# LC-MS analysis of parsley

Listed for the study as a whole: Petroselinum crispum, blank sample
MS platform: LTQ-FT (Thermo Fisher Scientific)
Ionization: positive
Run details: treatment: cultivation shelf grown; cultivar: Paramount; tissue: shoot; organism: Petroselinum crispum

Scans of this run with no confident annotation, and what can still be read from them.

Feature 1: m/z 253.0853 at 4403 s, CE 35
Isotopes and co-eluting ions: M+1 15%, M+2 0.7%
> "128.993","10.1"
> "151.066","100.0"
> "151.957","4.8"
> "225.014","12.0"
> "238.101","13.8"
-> Tentative composition C16H13O3+. A better scan would help confirm this. Some main peaks are unassigned, so the spectrum may be mixed.

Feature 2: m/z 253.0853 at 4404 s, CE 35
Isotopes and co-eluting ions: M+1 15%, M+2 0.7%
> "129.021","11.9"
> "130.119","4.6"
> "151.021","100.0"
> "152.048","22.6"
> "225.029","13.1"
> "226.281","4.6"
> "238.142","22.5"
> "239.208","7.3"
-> Tentative composition C16H13O3+. A better scan would help confirm this.

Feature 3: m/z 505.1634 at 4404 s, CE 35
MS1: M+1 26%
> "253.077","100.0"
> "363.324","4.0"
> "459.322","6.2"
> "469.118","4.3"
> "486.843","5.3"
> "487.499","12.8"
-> Formula candidates: C24H29N2O8S+ 0.13.

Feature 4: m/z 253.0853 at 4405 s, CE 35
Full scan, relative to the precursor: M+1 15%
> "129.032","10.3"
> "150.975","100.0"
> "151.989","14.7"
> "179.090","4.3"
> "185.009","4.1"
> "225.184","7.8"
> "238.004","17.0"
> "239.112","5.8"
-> Tentative composition C16H13O3+. A better scan would help confirm this.

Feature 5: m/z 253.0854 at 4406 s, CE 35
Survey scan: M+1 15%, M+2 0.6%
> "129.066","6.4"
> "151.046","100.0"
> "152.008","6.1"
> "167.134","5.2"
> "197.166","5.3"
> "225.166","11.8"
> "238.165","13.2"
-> Tentative composition C16H13O3+. A better scan would help confirm this. Some main peaks are unassigned, so the spectrum may be mixed.

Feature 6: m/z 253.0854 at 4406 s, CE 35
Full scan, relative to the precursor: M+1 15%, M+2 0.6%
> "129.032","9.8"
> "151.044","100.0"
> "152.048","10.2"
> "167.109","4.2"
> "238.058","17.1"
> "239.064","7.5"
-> Tentative composition C16H13O3+.

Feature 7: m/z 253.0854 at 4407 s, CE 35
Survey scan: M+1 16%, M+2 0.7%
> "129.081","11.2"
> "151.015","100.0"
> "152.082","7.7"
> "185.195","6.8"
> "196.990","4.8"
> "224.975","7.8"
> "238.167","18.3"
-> Tentative composition C16H13O3+. A better scan would help confirm this. Some main peaks are unassigned, so the spectrum may be mixed.

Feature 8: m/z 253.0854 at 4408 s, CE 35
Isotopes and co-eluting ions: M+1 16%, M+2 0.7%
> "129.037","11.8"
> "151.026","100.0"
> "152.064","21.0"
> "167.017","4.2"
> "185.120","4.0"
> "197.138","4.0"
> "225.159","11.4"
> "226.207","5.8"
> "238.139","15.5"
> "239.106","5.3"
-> Tentative composition C16H13O3+. A better scan would help confirm this.

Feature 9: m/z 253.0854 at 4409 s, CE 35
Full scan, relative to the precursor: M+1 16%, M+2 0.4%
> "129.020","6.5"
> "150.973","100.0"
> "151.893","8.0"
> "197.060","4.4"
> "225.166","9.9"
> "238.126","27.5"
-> Tentative composition C16H13O3+. A better scan would help confirm this. Some main peaks are unassigned, so the spectrum may be mixed.

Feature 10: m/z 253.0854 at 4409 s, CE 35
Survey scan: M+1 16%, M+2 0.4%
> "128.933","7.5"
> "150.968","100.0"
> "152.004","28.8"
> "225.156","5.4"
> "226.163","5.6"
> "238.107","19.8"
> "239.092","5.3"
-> Tentative composition C16H13O3+. A better scan would help confirm this.

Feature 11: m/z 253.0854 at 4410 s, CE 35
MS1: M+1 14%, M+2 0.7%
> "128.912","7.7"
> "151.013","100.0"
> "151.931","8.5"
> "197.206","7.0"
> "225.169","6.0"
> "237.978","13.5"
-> Tentative composition C16H13O3+. A better scan would help confirm this. Some main peaks are unassigned, so the spectrum may be mixed.

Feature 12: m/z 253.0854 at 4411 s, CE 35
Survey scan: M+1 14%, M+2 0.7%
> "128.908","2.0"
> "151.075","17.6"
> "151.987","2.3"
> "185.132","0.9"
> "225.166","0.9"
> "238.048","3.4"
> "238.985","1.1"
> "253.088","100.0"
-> Formula candidates: C16H13O3+ 0.62.

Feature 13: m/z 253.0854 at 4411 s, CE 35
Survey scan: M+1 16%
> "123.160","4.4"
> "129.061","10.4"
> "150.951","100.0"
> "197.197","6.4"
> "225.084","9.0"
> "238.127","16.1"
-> Tentative composition C16H13O3+. A better scan would help confirm this. Some main peaks are unassigned, so the spectrum may be mixed.

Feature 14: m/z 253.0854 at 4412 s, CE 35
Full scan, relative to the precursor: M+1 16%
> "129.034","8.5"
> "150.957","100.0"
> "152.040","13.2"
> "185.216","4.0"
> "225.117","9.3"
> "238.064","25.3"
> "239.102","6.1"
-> Tentative composition C16H13O3+. A better scan would help confirm this.

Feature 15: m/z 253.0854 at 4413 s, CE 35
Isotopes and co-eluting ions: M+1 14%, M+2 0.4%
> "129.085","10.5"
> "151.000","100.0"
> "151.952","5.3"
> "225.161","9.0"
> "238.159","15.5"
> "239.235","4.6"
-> Tentative composition C16H13O3+. A better scan would help confirm this. Some main peaks are unassigned, so the spectrum may be mixed.

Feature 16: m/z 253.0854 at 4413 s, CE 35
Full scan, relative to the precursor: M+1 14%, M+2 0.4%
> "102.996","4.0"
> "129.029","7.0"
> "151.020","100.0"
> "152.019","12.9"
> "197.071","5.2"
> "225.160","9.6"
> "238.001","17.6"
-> Tentative composition C16H13O3+. A better scan would help confirm this.

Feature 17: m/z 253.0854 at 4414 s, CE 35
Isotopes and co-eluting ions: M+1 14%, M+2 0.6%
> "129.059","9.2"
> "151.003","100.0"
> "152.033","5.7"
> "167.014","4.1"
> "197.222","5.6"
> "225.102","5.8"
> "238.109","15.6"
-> Tentative composition C16H13O3+. A better scan would help confirm this. Some main peaks are unassigned, so the spectrum may be mixed.

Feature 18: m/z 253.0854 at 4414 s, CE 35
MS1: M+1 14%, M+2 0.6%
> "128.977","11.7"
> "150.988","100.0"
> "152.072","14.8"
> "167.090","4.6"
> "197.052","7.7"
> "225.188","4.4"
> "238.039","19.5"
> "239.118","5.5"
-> Tentative composition C16H13O3+. A better scan would help confirm this.

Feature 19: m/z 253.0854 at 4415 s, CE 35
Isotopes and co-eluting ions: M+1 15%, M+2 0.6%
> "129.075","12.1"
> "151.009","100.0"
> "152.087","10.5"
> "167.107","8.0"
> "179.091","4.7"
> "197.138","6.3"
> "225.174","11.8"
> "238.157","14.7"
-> Tentative composition C16H13O3+. A better scan would help confirm this. Some main peaks are unassigned, so the spectrum may be mixed.

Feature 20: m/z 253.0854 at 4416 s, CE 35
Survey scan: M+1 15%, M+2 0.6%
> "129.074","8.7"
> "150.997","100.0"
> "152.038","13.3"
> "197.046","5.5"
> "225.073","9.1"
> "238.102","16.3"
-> Tentative composition C16H13O3+. A better scan would help confirm this.

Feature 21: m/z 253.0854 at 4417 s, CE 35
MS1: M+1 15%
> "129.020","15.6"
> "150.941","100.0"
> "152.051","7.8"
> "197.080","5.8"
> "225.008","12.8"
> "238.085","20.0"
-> Tentative composition C16H13O3+. A better scan would help confirm this. Some main peaks are unassigned, so the spectrum may be mixed.

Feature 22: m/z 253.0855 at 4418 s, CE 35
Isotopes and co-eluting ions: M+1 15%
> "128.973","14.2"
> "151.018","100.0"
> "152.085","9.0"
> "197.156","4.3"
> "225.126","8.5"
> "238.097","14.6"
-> Tentative composition C16H13O3+. A better scan would help confirm this.

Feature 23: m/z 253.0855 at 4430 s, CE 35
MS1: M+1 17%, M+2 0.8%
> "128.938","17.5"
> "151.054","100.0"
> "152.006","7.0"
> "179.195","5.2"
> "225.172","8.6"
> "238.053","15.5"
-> Formula candidates: C16H13O3+ 0.11.

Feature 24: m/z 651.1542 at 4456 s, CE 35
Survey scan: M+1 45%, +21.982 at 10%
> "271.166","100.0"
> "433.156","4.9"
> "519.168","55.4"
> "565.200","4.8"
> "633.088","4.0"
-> Ion formula C29H31O17+; adduct and structure open. A better scan would help confirm this. Some main peaks are unassigned, so the spectrum may be mixed.

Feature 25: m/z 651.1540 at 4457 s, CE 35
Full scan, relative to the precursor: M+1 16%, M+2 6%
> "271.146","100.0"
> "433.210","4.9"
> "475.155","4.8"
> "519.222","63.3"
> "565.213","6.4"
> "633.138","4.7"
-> Ion formula C29H31O17+; adduct and structure open. A better scan would help confirm this.
